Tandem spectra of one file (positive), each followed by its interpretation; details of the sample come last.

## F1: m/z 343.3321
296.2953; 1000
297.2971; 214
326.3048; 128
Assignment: Losses from the precursor: NH3 to 326.3048. Tentative formulas, best first: C20H43N2O2+, score 0.94. If right, neutral C20H42N2O2, [M+H]+. Under C20H43N2O2+: assigned ions: 326.3048 C20H40NO2+, 296.2953 C19H38NO+. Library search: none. Elutes at 379 s.

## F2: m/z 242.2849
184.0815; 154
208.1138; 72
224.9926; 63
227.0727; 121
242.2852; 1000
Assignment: Best ion formula, uncertain: C16H36N+. A better scan would help confirm this. Elutes at 380 s.

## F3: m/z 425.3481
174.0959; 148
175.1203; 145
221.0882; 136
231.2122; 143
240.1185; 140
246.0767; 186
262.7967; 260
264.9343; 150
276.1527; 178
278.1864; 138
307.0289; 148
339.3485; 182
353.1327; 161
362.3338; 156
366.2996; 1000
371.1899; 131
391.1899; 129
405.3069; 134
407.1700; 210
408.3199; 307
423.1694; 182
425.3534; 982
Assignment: Losses from the precursor: C3H2O3 to 339.3485. Tentative formulas, best first: C23H45N4O3+, score 0.75. If right, neutral C23H44N4O3, [M+H]+. Under C23H45N4O3+: fragments: 408.3199 C23H42N3O3+, 366.2996 C22H40NO3+, 339.3485 C20H43N4+. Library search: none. Elutes at 381 s.

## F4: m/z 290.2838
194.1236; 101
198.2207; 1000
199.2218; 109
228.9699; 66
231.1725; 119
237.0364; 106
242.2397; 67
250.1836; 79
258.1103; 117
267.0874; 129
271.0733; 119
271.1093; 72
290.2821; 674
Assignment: Tentative formulas, best first: C20H36N+, score 0.14. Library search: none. Elutes at 382 s.

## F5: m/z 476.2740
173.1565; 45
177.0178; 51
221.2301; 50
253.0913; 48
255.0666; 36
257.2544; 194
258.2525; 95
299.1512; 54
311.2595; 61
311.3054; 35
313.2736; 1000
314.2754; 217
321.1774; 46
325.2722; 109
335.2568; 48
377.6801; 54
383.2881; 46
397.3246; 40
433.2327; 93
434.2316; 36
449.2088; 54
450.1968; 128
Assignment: A weak lead: LPE 16:0, C21H44NO7P, [M+Na]+. Estimated probability 0.57. Elutes at 383 s.
Peaks: m/z 433.2327 C19H39NaO7P+ (loss of C2H5N); m/z 335.2568 C19H36NaO3+; m/z 313.2736 C19H37O3+

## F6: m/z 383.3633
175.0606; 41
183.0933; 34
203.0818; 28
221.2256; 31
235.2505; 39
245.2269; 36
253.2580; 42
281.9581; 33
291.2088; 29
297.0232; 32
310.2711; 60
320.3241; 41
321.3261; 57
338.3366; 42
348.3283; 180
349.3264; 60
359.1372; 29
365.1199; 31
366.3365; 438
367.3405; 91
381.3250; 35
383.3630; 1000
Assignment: Best ion formula, uncertain: C23H47N2O2+. Estimated probability 0.86. Elutes at 383 s.
Peaks: m/z 383.3630 C23H47N2O2+ (precursor); m/z 366.3365 C23H44NO2+ (loss of NH3); m/z 321.3261 C21H41N2+ (loss of C2H6O2); m/z 221.2256 C16H29+

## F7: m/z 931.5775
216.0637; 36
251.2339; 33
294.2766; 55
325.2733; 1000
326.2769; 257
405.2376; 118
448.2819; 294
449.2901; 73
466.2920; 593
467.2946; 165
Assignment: Best ion formula, uncertain: C44H89N2O14P2+. Class: Glycerophospholipids. Estimated probability 0.81. Elutes at 384 s.
Peaks: m/z 466.2920 C22H45NO7P+; m/z 448.2819 C22H43NO6P+; m/z 325.2733 C20H37O3+

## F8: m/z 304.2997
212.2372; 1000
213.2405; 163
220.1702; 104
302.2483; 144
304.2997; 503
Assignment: The ion is C21H38N+. A better scan would help confirm this. Estimated probability 0.98. Elutes at 385 s.
Peaks: m/z 304.2997 C21H38N+ (precursor); m/z 212.2372 C14H30N+ (loss of C7H8)

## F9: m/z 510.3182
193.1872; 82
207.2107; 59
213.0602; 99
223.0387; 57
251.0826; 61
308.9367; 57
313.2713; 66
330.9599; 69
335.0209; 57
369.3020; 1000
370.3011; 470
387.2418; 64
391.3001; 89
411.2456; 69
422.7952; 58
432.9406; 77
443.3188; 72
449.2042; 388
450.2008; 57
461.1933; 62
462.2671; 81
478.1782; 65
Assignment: The ion is C24H49NO8P+. Elutes at 386 s.

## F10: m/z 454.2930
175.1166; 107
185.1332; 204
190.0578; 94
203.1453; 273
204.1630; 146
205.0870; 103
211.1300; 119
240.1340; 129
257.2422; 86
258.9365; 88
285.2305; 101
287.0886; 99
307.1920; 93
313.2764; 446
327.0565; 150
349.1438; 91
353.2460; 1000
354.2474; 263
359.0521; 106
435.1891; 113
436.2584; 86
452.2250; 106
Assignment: A weak lead: LPE 16:0, C21H44NO7P, [M+H]+. Elutes at 386 s.

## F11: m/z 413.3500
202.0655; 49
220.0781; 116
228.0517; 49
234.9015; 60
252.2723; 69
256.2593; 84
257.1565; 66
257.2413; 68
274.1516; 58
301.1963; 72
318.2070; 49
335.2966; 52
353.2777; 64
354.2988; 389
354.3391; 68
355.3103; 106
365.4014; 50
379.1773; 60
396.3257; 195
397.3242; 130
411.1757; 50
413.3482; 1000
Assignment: Best ion formula, uncertain: C22H45N4O3+. A better scan would help confirm this. Elutes at 387 s.

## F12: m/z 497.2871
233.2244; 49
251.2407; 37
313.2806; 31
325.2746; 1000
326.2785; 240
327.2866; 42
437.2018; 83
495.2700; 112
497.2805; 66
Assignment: Likely the lipid LPG 17:1 (C23H45O9P, [M+H]+). A better scan would help confirm this. Estimated probability 0.70. Elutes at 388 s.
Peaks: m/z 325.2746 C20H37O3+

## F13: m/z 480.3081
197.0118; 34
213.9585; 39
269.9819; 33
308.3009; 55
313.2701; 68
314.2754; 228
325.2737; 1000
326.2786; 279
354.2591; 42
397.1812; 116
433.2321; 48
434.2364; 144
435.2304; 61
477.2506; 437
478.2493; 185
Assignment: Best ion formula, uncertain: C23H47NO7P+. Elutes at 389 s.

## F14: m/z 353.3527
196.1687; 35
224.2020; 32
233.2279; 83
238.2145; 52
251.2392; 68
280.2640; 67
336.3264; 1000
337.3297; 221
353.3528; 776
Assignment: Ion C22H45N2O+, likely [M+H]+ of C22H44N2O; structure open. Estimated probability 0.88. Elutes at 390 s.
Peaks: m/z 353.3528 C22H45N2O+ (precursor); m/z 336.3264 C22H42NO+ (loss of NH3); m/z 280.2640 C18H34NO+ (loss of C4H11N)

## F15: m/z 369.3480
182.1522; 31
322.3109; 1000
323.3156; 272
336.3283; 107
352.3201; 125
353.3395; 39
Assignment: Best ion formula, uncertain: C22H45N2O2+. A better scan would help confirm this. Estimated probability 0.86. Elutes at 390 s.
Peaks: m/z 352.3201 C22H42NO2+ (loss of NH3); m/z 322.3109 C21H40NO+ (loss of CH5NO)

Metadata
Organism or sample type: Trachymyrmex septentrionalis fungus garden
Instrument: maXis
Material: fungus garden
Method: C18 reversed phase, ESI, maXis Q-TOF
Extract: dichloromethane/methanol
Data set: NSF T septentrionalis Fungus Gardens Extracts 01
